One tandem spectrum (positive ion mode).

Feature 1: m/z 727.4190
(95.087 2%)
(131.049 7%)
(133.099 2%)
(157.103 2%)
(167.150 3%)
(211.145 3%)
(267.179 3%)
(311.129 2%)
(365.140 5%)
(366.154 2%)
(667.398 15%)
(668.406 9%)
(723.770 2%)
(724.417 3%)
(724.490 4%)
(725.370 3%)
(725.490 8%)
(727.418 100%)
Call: By mass alone: 133.099 C10H13+. It comes off at 433 s.

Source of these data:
Organism: Homo sapiens
MS platform: maXis
Sample metadata: material: feces
Study: Danone fermentation study
MassIVE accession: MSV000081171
